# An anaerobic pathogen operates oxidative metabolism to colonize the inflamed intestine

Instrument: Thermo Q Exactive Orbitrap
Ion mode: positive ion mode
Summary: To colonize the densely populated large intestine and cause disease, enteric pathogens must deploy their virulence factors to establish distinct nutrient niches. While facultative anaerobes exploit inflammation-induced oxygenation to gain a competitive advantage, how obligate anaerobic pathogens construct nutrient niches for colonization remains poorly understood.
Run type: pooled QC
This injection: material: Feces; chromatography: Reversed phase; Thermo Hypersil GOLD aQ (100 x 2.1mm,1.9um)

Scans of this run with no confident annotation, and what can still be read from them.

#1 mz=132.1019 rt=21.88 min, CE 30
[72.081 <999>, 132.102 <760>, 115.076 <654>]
Composition C6H14NO2+; not identified further. This scan alone may not settle the call. (p = 0.97) The spectrum may be mixed.
Chance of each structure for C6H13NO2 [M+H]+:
- 1-aminobutyl acetate, CCCC(N)OC(C)=O: 0.06
- (2-amino-2-methylpropyl) acetate, CC(=O)OCC(C)(C)N: 0.04
- other: 0.90
Fragment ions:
- m/z 72.081 C4H10N+ loss of C2H4O2
- m/z 115.076 C6H11O2+ loss of NH3
- m/z 132.102 precursor

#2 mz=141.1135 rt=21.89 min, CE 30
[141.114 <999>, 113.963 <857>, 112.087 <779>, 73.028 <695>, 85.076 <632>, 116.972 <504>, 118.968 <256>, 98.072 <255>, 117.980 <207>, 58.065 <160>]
Composition C6H13N4+; not identified further. The spectrum may be mixed.

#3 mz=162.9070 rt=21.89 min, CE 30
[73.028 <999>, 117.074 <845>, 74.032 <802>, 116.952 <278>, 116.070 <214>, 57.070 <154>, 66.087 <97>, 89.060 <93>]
Unknown. The spectrum may be mixed.

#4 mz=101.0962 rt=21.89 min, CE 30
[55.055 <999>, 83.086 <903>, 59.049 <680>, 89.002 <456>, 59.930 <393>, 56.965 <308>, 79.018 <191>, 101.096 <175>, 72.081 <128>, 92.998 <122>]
Ion C6H13O+, likely [M+H]+ of C6H12O; structure open. (p = 0.89) The spectrum may be mixed.
Chance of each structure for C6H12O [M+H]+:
- Methyl isobutyl ketone, CC(=O)CC(C)C: 0.34
- 3-Hexen-1-ol, CCC=CCCO: 0.03
- Ethyl isopropyl ketone, CCC(=O)C(C)C: 0.03
- other: 0.60
Fragment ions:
- m/z 55.055 C4H7+ loss of C2H6O
- m/z 59.049 C3H7O+ loss of C3H6
- m/z 83.086 C6H11+ loss of H2O
- m/z 101.096 precursor

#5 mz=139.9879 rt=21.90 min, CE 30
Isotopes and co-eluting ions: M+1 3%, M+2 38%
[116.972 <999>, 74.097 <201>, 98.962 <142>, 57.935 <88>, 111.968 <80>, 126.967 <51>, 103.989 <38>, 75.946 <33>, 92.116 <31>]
Reads as inorganic or metal-containing ion. (p = 0.80)

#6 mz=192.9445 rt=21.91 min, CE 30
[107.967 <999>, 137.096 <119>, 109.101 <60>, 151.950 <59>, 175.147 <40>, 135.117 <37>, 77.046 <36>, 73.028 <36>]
Not annotated.

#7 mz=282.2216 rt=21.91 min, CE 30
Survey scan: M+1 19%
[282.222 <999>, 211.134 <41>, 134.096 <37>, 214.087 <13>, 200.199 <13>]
Tentative composition C20H28N+.

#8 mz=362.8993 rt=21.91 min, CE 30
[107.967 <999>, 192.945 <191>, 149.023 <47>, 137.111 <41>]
Reads as inorganic or metal-containing ion. (p = 0.65)

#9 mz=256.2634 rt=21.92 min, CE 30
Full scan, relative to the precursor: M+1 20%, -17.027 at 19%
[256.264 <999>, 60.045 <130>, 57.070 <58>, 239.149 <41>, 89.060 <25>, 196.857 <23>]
Tentative composition C16H34NO+. (p = 0.70).
Fragment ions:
- m/z 57.070 C4H9+
- m/z 60.045 C2H6NO+
- m/z 256.264 precursor

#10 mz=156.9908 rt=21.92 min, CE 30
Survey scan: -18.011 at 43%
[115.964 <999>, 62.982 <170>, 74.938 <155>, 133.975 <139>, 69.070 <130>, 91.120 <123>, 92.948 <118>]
Reads as inorganic or metal-containing ion. (p = 0.80)

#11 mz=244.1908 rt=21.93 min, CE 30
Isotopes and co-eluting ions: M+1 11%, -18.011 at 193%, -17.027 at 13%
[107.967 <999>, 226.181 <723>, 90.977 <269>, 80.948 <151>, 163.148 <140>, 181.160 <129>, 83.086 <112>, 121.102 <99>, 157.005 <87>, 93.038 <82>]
Composition C13H26NO3+; not identified further. Some main peaks are unassigned, so the spectrum may be mixed.

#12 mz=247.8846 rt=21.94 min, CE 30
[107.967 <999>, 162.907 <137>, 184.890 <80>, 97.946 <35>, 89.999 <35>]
Reads as inorganic or metal-containing ion. This scan alone may not settle the call. (p = 0.78)

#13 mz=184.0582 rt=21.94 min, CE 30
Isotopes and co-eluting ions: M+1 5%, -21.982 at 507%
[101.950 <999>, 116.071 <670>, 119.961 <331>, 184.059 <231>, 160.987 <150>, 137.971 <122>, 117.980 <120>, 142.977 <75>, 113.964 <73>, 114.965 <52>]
Reads as inorganic or metal-containing ion. (p = 0.80)

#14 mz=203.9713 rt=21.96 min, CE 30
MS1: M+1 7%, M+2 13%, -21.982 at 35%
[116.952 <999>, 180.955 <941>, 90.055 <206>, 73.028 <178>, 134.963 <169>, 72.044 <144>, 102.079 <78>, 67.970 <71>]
Reads as inorganic or metal-containing ion. (p = 0.80)

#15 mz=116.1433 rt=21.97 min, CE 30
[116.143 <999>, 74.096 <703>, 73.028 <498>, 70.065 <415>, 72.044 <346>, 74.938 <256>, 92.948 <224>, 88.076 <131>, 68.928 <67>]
Tentative composition C7H18N+. The spectrum may be mixed.
